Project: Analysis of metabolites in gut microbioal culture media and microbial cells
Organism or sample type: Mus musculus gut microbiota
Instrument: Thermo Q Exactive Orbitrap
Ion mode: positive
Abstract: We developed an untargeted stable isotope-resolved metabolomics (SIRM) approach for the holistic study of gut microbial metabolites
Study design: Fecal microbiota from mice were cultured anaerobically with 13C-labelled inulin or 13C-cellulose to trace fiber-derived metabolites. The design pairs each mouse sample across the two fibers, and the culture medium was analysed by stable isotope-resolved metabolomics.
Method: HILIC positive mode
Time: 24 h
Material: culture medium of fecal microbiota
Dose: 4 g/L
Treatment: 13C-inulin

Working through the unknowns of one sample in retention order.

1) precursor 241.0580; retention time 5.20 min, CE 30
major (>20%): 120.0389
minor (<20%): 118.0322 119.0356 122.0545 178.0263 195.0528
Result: Best ion formula, uncertain: C7H15N2O3S2+. The selected precursor is its M+2 isotope peak.

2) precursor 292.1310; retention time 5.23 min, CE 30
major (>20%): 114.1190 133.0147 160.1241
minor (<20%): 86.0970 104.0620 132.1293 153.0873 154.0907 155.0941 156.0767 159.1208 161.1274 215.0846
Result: Low-mass fragments fit 156.0767 C6H10N3O2+, 86.0970 C5H12N+.

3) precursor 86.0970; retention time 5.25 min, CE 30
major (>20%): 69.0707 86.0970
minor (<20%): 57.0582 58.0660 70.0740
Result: C5H12N+; most likely C5H11N as [M+H]+. No structure assigned.
Fragment ions: 58.0660: C3H8N+ (loss of C2H4) | 69.0707: C5H9+ (loss of NH3) | 86.0970: precursor

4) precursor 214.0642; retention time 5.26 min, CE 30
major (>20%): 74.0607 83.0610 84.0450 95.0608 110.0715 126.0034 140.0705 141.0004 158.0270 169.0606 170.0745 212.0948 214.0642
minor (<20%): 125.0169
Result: C8H12N3O2S+; most likely C8H11N3O2S as [M+H]+. No structure assigned.
Fragment ions: 74.0607: C3H8NO+ (loss of C5H4N2OS) | 83.0610: C4H7N2+ (loss of C4H5NO2S) | 84.0450: C4H6NO+ (loss of C4H6N2OS) | 95.0608: C5H7N2+ (loss of C3H5NO2S) | 110.0715: C5H8N3+ (loss of C3H4O2S) | 125.0169: C5H5N2S+ (loss of C3H7NO2) | 140.0705: C7H10NO2+ (loss of CH2N2S) | 141.0004: C6H5O2S+ (loss of C2H7N3) | 158.0270: C6H8NO2S+ (loss of C2H4N2) | 170.0745: C7H12N3S+ (loss of CO2) | 214.0642: precursor

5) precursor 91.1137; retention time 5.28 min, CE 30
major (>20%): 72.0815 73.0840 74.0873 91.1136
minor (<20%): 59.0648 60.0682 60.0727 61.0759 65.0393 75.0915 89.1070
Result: Best ion formula, uncertain: C4H13N2+. The selected precursor is its M+2 isotope peak.

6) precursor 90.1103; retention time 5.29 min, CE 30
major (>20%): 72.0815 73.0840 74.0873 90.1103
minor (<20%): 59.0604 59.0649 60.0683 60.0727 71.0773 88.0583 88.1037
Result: Best ion formula, uncertain: C4H13N2+. The selected precursor is its M+1 isotope peak.

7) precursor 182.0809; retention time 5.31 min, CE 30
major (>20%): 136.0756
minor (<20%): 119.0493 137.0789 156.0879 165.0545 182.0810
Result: [M+H]+ of C9H11NO3; probably Tyrosine, NC(Cc1ccc(O)cc1)C(=O)O or a near isomer.
Structure candidates for C9H11NO3 [M+H]+, most likely first: Tyrosine, NC(Cc1ccc(O)cc1)C(=O)O 0.44 | none of these 0.56
Fragment ions: 119.0493: C8H7O+ (loss of CH5NO2) | 136.0756: C8H10NO+ (loss of CH2O2) | 165.0545: C9H9O3+ (loss of NH3) | 182.0810: precursor

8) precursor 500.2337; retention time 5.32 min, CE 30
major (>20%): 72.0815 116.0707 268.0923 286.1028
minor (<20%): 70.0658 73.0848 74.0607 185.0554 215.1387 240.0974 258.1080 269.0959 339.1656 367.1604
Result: Best ion formula, uncertain: C21H34N5O9+.
Fragment ions: 70.0658: C4H8N+ | 72.0815: C4H10N+ | 74.0607: C3H8NO+ | 116.0707: C5H10NO2+ | 185.0554: C7H9N2O4+ | 215.1387: C10H19N2O3+ | 240.0974: C10H14N3O4+ | 258.1080: C10H16N3O5+ | 268.0923: C11H14N3O5+ | 286.1028: C11H16N3O6+ | 367.1604: C16H23N4O6+ (loss of C5H11NO3)

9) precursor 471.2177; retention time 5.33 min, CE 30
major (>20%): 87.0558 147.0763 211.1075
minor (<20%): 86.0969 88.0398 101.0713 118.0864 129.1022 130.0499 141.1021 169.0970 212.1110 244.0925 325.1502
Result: Low-mass fragments fit 147.0763 C5H11N2O3+, 130.0499 C5H8NO3+, 118.0864 C5H12NO2+, 101.0713 C4H9N2O+, 88.0398 C3H6NO2+, 87.0558 C3H7N2O+, 86.0969 C5H12N+.

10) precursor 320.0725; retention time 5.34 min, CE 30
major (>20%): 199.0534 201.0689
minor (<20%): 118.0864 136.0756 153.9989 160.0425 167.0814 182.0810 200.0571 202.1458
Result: Tentative formulas, best first: C11H18N3O4S2+, score 0.18. Low-mass fragments fit 118.0864 C5H12NO2+.

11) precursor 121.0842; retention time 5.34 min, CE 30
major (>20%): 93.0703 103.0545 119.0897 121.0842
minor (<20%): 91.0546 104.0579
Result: Ion formula C8H10N+; adduct and structure open. The selected precursor is its M+1 isotope peak.

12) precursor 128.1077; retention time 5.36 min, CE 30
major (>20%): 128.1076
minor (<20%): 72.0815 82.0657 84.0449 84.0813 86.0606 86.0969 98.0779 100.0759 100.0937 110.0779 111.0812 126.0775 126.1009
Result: Best ion formula, uncertain: C7H14NO+.
Fragment ions: 72.0815: C4H10N+ (loss of C3H4O) | 82.0657: C5H8N+ (loss of C2H6O) | 84.0449: C4H6NO+ (loss of C3H8) | 84.0813: C5H10N+ (loss of C2H4O) | 86.0606: C4H8NO+ (loss of C3H6) | 86.0969: C5H12N+ (loss of C2H2O) | 100.0759: C5H10NO+ (loss of C2H4) | 111.0812: C7H11O+ (loss of NH3) | 128.1076: precursor

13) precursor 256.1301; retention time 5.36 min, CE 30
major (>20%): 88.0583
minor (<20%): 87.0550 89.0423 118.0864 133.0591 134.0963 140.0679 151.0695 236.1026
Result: Low-mass fragments fit 134.0963 C9H12N+, 118.0864 C5H12NO2+, 87.0550 C3H7N2O+.

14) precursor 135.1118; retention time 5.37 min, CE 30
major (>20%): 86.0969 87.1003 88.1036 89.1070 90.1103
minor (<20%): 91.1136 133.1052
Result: Mass differences fit CH2O2 to 89.1070. Low-mass fragments fit 89.1070 C4H13N2+, 86.0969 C5H12N+. Possible markers: 86.0969 (leucine or isoleucine immonium).

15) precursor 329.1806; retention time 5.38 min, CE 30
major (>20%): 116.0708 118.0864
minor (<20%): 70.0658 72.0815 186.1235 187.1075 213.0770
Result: Low-mass fragments fit 118.0864 C5H12NO2+, 116.0708 C5H10NO2+, 72.0815 C4H10N+, 70.0658 C4H8N+.

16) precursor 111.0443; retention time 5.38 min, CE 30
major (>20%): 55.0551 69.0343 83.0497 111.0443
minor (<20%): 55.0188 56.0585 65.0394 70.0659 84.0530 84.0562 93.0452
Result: Mass differences fit CO to 83.0497, C2H2O to 69.0343, CH2O2 to 65.0394. Low-mass fragments fit 83.0497 C5H7O+, 69.0343 C4H5O+, 65.0394 C5H5+, 55.0551 C4H7+.

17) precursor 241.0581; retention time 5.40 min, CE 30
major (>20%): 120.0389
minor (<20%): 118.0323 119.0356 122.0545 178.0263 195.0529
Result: Best ion formula, uncertain: C7H15N2O3S2+. The selected precursor is its M+2 isotope peak.

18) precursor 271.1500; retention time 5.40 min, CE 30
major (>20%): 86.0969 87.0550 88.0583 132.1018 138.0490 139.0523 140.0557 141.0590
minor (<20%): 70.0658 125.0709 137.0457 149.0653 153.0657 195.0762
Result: Low-mass fragments fit 70.0658 C4H8N+.

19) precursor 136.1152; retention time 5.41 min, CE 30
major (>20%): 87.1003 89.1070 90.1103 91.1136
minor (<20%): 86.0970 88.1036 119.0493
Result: Mass differences fit CH2O2 to 90.1103.

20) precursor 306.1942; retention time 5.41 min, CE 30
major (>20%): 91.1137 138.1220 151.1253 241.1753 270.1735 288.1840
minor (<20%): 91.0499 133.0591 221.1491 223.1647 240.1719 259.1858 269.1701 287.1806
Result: Mass differences fit H2O to 288.1840, 2 H2O to 270.1735.

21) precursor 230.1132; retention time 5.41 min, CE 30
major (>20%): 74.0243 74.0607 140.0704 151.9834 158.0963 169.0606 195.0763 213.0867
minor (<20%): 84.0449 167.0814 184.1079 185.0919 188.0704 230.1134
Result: Best ion formula, uncertain: C9H16N3O4+.
Fragment ions: 74.0243: C2H4NO2+ (loss of C7H12N2O2) | 74.0607: C3H8NO+ (loss of C6H8N2O3) | 84.0449: C4H6NO+ (loss of C5H10N2O3) | 140.0704: C7H10NO2+ (loss of C2H6N2O2) | 167.0814: C8H11N2O2+ (loss of CH5NO2) | 169.0606: C7H9N2O3+ (loss of C2H7NO) | 184.1079: C8H14N3O2+ (loss of CH2O2) | 185.0919: C8H13N2O3+ (loss of CH3NO) | 195.0763: C9H11N2O3+ (loss of H2O + NH3) | 213.0867: C9H13N2O4+ (loss of NH3) | 230.1134: precursor

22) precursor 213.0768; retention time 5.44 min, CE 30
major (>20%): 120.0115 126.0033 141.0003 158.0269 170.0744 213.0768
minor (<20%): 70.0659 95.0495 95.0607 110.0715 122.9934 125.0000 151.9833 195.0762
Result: Low-mass fragments fit 110.0715 C5H8N3+, 95.0607 C5H7N2+, 95.0495 C6H7O+, 70.0659 C4H8N+.

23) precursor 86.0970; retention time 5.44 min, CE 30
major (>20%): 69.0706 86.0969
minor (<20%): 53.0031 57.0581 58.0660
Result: C5H12N+; most likely C5H11N as [M+H]+. No structure assigned.
Fragment ions: 58.0660: C3H8N+ (loss of C2H4) | 69.0706: C5H9+ (loss of NH3) | 86.0969: precursor

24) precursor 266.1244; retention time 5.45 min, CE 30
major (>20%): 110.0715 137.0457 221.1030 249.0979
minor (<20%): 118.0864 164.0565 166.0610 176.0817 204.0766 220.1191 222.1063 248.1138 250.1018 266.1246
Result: C11H16N5O3+; most likely C11H15N5O3 as [M+H]+. No structure assigned.
Structure candidates, most likely first: NC(=O)CCC1NC(=O)C(Cc2cnc[nH]2)NC1=O as [M+H]+ (in silico) 0.19 | glutaminylhistidine, NC(=O)CCC(N)C(=O)NC(Cc1cnc[nH]1)C(=O)O as [M+H-H2O]+ 0.04 | none of these 0.77
Fragment ions: 110.0715: C5H8N3+ (loss of C6H8N2O3) | 118.0864: C5H12NO2+ (loss of C6H4N4O) | 137.0457: C5H5N4O+ (loss of C6H11NO2) | 164.0565: C6H6N5O+ (loss of C5H10O2) | 166.0610: C7H8N3O2+ (loss of C4H8N2O) | 176.0817: C9H10N3O+ (loss of C2H6N2O2) | 204.0766: C10H10N3O2+ (loss of CH6N2O) | 220.1191: C10H14N5O+ (loss of CH2O2) | 221.1030: C10H13N4O2+ (loss of CH3NO) | 248.1138: C11H14N5O2+ (loss of H2O) | 249.0979: C11H13N4O3+ (loss of NH3) | 266.1246: precursor

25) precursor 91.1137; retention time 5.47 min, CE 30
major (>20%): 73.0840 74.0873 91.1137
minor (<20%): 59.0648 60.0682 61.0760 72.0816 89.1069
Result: Mass differences fit NH3 to 74.0873.

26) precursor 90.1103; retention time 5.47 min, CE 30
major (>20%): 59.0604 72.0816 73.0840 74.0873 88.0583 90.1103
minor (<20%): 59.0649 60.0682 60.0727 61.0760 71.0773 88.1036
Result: Best ion formula, uncertain: C4H13N2+. The selected precursor is its M+1 isotope peak.

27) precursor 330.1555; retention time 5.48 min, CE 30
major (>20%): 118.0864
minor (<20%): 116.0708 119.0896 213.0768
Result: Tentative formulas, best first: C15H24NO7+, score 0.32. Low-mass fragments fit 118.0864 C5H12NO2+, 116.0708 C5H10NO2+.

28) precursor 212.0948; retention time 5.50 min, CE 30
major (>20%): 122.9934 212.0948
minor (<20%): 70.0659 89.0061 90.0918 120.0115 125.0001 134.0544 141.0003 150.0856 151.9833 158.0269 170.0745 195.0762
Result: Best ion formula, uncertain: C7H18NO4S+. This spectrum alone may not be enough to confirm it.

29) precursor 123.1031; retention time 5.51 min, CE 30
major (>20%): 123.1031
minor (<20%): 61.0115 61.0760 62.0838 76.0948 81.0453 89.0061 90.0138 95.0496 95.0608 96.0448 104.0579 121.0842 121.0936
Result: No confident match or formula.
